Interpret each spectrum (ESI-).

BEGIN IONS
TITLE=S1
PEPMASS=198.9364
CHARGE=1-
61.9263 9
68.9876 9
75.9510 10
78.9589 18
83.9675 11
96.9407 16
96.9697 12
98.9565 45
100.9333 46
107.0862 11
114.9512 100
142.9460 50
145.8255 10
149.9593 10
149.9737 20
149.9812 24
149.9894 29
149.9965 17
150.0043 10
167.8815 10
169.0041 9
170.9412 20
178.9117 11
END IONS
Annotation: Likely inorganic or metal-containing ion. tR 13.3 min. Energy setting: 35.

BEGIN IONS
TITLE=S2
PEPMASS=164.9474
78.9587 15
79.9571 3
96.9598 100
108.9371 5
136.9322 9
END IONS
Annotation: Likely inorganic or metal-containing ion. The spectrum may be mixed. tR 13.3 min. Energy setting: 35.

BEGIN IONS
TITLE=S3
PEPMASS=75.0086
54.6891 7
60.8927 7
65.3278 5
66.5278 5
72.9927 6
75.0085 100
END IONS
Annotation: The ion is C2H3O3-. A better scan would help confirm this. tR 13.3 min. Energy setting: 35.

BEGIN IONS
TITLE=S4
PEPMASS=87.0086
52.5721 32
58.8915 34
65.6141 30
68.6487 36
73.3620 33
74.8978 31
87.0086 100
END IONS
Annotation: The ion is C3H3O3-. Possibly formed in the source. Some main peaks are unassigned, so the spectrum may be mixed. tR 13.2 min. Energy setting: 35.

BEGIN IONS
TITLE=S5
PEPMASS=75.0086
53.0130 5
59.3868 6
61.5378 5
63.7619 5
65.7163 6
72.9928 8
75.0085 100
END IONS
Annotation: The ion is C2H3O3-. A better scan would help confirm this. tR 13.2 min. Energy setting: 35.

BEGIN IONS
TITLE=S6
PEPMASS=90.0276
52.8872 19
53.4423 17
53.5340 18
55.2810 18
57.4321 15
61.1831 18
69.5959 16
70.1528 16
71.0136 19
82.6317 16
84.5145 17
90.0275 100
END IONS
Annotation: Ion formula probably C3H5O3-. What was isolated is the M+1 isotope of that ion. tR 13.2 min. Energy setting: 35.

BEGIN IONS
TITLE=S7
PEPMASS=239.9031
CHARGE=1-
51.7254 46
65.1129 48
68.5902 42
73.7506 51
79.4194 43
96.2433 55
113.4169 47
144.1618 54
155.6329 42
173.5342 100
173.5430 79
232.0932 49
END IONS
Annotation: Ion formula probably C6HCl3NO3-. A better scan would help confirm this. Some main peaks are unassigned, so the spectrum may be mixed. tR 13.3 min. Energy setting: 35.

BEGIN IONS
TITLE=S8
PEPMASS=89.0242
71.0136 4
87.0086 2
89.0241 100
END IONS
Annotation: C3H5O3-; most likely C3H6O3 as [M-H]-. No structure assigned. tR 13.2 min. Energy setting: 35.
Assigned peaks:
71.0136: C3H3O2- loss of H2O
89.0241: C3H5O3- precursor
Chance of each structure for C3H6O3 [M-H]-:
Lactic acid, CC(O)C(=O)O, p=0.36
Dihydroxyacetone, O=C(CO)CO, p=0.08
not listed, p=0.56

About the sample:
Source: Homo sapiens
Instrument: Thermo Fusion Tribrid Orbitrap
Material: colon biopsy
Clinical group: non-IBD control
Treatment: none (non-IBD control)
This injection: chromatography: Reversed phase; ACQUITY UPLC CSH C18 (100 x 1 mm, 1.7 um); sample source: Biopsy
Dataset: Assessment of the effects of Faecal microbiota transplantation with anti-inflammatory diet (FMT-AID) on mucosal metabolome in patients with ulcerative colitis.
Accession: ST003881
